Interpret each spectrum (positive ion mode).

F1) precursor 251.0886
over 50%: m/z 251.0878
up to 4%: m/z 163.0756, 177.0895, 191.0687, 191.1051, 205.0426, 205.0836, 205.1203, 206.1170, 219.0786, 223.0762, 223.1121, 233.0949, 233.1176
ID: The ion is C11H16NaO5+. This ion alone may not settle the call. Elutes at 230 s.

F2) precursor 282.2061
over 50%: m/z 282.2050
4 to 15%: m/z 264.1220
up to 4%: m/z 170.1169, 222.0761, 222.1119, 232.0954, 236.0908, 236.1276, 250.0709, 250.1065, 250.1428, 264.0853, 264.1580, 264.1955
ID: Tentative composition C16H28NO3+. This spectrum alone may not be enough to confirm it. Elutes at 200 s.

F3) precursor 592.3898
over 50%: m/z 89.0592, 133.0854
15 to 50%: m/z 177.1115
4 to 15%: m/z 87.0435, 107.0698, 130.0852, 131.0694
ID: C26H58NO13+; most likely C26H54O13 as [M+NH4]+. No structure assigned. Class: Organooxygen compounds. Elutes at 242 s.
Peaks:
- 87.0435 C4H7O2+
- 89.0592 C4H9O2+
- 107.0698 C4H11O3+
- 131.0694 C6H11O3+
- 133.0854 C6H13O3+
- 177.1115 C8H17O4+
Ranked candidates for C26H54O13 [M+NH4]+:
- CCOCCOCCOCCOCCOCCOCCOCCOCCOCCOCCOCCOCCO (0.43)
- OCCOCCOCCOCCOCCOCCCCOCCOCCOCCOCCOCCOCCO (0.05)
- not listed (0.52)

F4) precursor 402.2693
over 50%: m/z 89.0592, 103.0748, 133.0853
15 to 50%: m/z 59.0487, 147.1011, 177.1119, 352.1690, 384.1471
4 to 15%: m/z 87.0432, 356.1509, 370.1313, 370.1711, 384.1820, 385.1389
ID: C17H40NO9+; most likely C17H36O9 as [M+NH4]+. No structure assigned. Class: Organooxygen compounds. Elutes at 232 s.
Peaks:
- 59.0487 C3H7O+
- 87.0432 C4H7O2+
- 89.0592 C4H9O2+
- 103.0748 C5H11O2+
- 133.0853 C6H13O3+
- 147.1011 C7H15O3+
- 177.1119 C8H17O4+
Ranked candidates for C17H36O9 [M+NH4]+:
- COCCOCCOCCOCCOCCOCCOCCOCCO (0.48)
- not listed (0.52)

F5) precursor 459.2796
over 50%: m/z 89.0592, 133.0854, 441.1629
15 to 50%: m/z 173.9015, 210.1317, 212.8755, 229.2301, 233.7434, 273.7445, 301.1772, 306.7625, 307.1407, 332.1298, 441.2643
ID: Likely decaethylene glycol, OCCOCCOCCOCCOCCOCCOCCOCCOCCOCCO (C20H42O11, [M+H]+). Elutes at 221 s.

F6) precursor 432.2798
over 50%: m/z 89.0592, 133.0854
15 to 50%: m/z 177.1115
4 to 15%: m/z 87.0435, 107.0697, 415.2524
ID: Likely Nonaethylene glycol, OCCOCCOCCOCCOCCOCCOCCOCCOCCO (C18H38O10, [M+NH4]+). Class: Organooxygen compounds. Elutes at 208 s.
Peaks:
- 87.0435 C4H7O2+
- 89.0592 C4H9O2+ (piece *CCOCCO)
- 107.0697 C4H11O3+ (piece *OCCOCCO)
- 133.0854 C6H13O3+ (piece *CCOCCOCCO)
- 177.1115 C8H17O4+ (piece *CCOCCOCCOCCO)
- 415.2524 C18H39O10+ (NH3 lost)
Ranked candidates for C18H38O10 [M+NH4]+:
- Nonaethylene glycol, OCCOCCOCCOCCOCCOCCOCCOCCOCCO (0.88)
- not listed (0.12)

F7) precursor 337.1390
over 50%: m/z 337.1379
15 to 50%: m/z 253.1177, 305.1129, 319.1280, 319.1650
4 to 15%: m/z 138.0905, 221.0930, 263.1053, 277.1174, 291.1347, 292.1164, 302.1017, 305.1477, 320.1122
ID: Tentative composition C16H21N2O6+. Elutes at 196 s.
Peaks:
- 138.0905 C8H12NO+
- 253.1177 C12H17N2O4+ (C4H4O2 lost)
- 277.1174 C14H17N2O4+ (C2H4O2 lost)
- 292.1164 C15H18NO5+ (CH3NO lost)
- 302.1017 C16H16NO5+ (H2O + NH3 lost)
- 319.1280 C16H19N2O5+ (H2O lost)
- 320.1122 C16H18NO6+ (NH3 lost)
- 337.1379 C16H21N2O6+ precursor

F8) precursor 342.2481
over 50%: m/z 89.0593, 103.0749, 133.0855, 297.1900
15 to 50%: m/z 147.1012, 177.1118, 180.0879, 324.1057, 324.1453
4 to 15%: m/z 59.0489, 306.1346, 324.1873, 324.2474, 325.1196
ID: C15H36NO7+; most likely C15H32O7 as [M+NH4]+. No structure assigned. Elutes at 199 s.
Peaks:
- 59.0489 C3H7O+
- 89.0593 C4H9O2+
- 103.0749 C5H11O2+
- 133.0855 C6H13O3+
- 147.1012 C7H15O3+
- 177.1118 C8H17O4+
- 297.1900 C13H29O7+ (C2H7N lost)

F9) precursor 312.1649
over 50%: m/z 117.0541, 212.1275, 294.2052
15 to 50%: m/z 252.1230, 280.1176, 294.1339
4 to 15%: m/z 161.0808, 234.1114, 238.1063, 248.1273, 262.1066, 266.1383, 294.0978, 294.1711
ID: The ion is C12H26NO8+. This scan alone may not settle the call. Elutes at 240 s.
Peaks:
- 117.0541 C5H9O3+
- 161.0808 C7H13O4+
- 212.1275 C11H18NO3+

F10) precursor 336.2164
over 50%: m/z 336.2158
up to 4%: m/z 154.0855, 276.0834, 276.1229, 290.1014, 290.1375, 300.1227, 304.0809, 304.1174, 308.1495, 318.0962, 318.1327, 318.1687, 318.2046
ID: Reads as calcium adduct ion (CaC13H34N3O4+). Elutes at 218 s.

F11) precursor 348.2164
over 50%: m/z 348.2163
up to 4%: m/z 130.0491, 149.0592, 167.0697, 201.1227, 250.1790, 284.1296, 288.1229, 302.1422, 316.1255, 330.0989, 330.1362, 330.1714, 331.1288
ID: The ion is C20H30NO4+. This scan alone may not settle the call. Elutes at 212 s.

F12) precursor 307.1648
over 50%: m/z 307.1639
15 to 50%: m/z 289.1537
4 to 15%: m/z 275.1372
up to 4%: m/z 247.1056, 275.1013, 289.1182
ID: C16H23N2O4+; most likely C16H22N2O4 as [M+H]+. No structure assigned. Elutes at 210 s.
Peaks:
- 275.1372 C15H19N2O3+ (CH4O lost)
- 289.1537 C16H21N2O3+ (H2O lost)
- 307.1639 C16H23N2O4+ precursor

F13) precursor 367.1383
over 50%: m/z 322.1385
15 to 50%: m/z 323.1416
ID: The ion is C18H23O8+. This scan alone may not settle the call. Elutes at 223 s.

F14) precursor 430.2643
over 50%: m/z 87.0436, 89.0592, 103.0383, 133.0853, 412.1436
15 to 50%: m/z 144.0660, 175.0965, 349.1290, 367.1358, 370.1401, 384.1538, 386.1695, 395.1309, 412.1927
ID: The ion is C18H40NO10+. This scan alone may not settle the call. Elutes at 198 s.

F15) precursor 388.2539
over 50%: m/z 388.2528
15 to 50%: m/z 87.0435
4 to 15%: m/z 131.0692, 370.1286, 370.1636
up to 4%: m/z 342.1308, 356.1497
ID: Likely Octaethylene glycol, OCCOCCOCCOCCOCCOCCOCCOCCO (C16H34O9, [M+NH4]+). This scan alone may not settle the call. Elutes at 234 s.
Peaks:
- 87.0435 C4H7O2+
- 131.0692 C6H11O3+
- 388.2528 C16H38NO9+ precursor
Ranked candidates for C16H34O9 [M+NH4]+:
- Octaethylene glycol, OCCOCCOCCOCCOCCOCCOCCOCCO (0.77)
- not listed (0.23)

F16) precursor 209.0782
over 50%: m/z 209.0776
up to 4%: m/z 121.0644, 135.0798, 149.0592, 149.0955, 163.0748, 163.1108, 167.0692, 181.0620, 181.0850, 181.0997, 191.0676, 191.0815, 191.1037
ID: Tentative composition C9H14NaO4+. May be an in-source fragment. Elutes at 203 s.

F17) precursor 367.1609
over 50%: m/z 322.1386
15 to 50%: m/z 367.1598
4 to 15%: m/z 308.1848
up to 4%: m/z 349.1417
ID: Tentative composition C16H23N4O6+. This scan alone may not settle the call. Elutes at 224 s.
Peaks:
- 322.1386 C15H20N3O5+ (CH3NO lost)
- 367.1598 C16H23N4O6+ precursor

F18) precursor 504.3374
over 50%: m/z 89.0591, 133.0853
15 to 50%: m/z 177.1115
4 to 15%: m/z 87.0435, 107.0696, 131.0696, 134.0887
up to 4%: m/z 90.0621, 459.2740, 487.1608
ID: [M+NH4]+ of C22H46O11; best candidate, uncertain: CCOCCOCCOCCOCCOCCOCCOCCOCCOCCOCCO. Class: Organooxygen compounds. Elutes at 221 s.
Peaks:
- 87.0435 C4H7O2+
- 89.0591 C4H9O2+
- 107.0696 C4H11O3+
- 131.0696 C6H11O3+
- 133.0853 C6H13O3+
- 177.1115 C8H17O4+
Ranked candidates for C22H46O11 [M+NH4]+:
- CCOCCOCCOCCOCCOCCOCCOCCOCCOCCOCCO (0.63)
- OCCOCCOCCOCCOCCCCOCCOCCOCCOCCOCCO (0.03)
- not listed (0.34)

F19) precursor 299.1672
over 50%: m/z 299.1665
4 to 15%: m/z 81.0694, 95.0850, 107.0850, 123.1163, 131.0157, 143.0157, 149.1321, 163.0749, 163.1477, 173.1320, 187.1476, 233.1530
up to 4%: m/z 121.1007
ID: Tentative composition C16H27O3S+. Elutes at 229 s.
Peaks:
- 81.0694 C6H9+
- 95.0850 C7H11+
- 107.0850 C8H11+
- 121.1007 C9H13+
- 123.1163 C9H15+
- 131.0157 C5H7O2S+
- 143.0157 C6H7O2S+
- 149.1321 C11H17+
- 163.0749 C10H11O2+
- 163.1477 C12H19+
- 173.1320 C13H17+
- 187.1476 C14H19+
- 233.1530 C15H21O2+ (CH6OS lost)
- 299.1665 C16H27O3S+ precursor

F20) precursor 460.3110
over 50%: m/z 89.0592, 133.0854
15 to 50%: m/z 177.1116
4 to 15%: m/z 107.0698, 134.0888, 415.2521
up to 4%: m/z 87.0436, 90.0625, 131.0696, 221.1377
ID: [M+NH4]+ of C20H42O10; best candidate, uncertain: PEG-10EO, CCOCCOCCOCCOCCOCCOCCOCCOCCOCCO. Class: Organooxygen compounds. Elutes at 208 s.
Peaks:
- 89.0592 C4H9O2+
- 107.0698 C4H11O3+
- 133.0854 C6H13O3+
- 177.1116 C8H17O4+
- 415.2521 C18H39O10+ (C2H7N lost)
Ranked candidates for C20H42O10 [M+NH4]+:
- PEG-10EO, CCOCCOCCOCCOCCOCCOCCOCCOCCOCCO (0.55)
- not listed (0.45)

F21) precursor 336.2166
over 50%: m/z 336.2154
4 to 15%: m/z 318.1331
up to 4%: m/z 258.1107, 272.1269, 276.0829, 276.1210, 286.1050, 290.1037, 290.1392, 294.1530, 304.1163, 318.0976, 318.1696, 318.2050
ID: Reads as calcium adduct ion (CaC13H34N3O4+). Elutes at 238 s.

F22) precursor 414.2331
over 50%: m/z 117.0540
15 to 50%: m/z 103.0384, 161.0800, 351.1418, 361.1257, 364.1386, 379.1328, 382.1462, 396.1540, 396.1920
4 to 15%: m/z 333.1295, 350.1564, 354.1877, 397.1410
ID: The ion is C17H36NO10+. This scan alone may not settle the call. Elutes at 225 s.

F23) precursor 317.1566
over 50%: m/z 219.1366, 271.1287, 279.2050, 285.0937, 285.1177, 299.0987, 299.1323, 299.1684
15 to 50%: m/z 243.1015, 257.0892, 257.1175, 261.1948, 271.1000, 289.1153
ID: Formula: undetermined. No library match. Elutes at 218 s.

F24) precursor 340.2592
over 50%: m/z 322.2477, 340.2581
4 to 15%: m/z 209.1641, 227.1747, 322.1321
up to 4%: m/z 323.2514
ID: Likely O=C1CCCCCNC(=O)CCCCCNC(=O)CCCCCN1 (C18H33N3O3, [M+H]+). Class: Lactams. Elutes at 200 s.
Peaks:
- 209.1641 C12H21N2O+
- 227.1747 C12H23N2O2+
- 322.2477 C18H32N3O2+ (H2O lost)
- 340.2581 C18H34N3O3+ precursor
Ranked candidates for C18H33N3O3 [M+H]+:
- O=C1CCCCCNC(=O)CCCCCNC(=O)CCCCCN1 (0.75)
- not listed (0.25)

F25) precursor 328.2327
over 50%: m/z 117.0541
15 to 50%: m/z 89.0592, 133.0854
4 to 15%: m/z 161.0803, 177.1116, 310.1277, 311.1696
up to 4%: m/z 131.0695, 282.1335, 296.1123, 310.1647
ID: Tentative composition C14H34NO7+. Elutes at 201 s.
Peaks:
- 89.0592 C4H9O2+
- 117.0541 C5H9O3+
- 133.0854 C6H13O3+
- 161.0803 C7H13O4+
- 177.1116 C8H17O4+

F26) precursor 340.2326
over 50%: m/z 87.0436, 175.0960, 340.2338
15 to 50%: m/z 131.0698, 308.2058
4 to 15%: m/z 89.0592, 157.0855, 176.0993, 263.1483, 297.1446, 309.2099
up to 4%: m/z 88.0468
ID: Precursor loses CH4O to 308.2058. Formula candidates: C15H34NO7+ (score 0.62, explains 77%). If C15H34NO7+: fragment formulas: 308.2058 C14H30NO6+, 263.1483 C12H23O6+, 175.0960 C8H15O4+, 157.0855 C8H13O3+, 131.0698 C6H11O3+, 89.0592 C4H9O2+, 87.0436 C4H7O2+. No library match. Elutes at 215 s.

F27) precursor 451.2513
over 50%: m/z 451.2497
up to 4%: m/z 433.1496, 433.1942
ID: Tentative composition C19H40NaO10+. This ion alone may not settle the call. Elutes at 244 s.

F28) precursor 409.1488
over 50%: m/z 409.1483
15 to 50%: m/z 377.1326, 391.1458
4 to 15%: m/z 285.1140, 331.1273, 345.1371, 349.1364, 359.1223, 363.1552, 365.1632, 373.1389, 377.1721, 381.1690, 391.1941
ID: Tentative composition C20H25O9+. Elutes at 222 s.

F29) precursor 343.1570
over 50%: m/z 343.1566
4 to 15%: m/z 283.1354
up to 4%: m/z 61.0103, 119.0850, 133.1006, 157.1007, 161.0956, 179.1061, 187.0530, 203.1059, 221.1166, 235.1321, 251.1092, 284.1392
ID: Precursor loses C2H4O2 to 283.1354. Formula candidates: C17H27O5S+ (score 0.78, explains 88%). If C17H27O5S+: main product ions: 283.1354 C15H23O3S+, 251.1092 C14H19O2S+, 235.1321 C14H19O3+, 221.1166 C13H17O3+, 203.1059 C13H15O2+, 179.1061 C11H15O2+, 161.0956 C11H13O+, 157.1007 C12H13+, 133.1006 C10H13+, 119.0850 C9H11+, 61.0103 C2H5S+. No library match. Elutes at 228 s.

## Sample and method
Source given for the study: environmental samples
Acquired on: LTQ Orbitrap Elite
Sample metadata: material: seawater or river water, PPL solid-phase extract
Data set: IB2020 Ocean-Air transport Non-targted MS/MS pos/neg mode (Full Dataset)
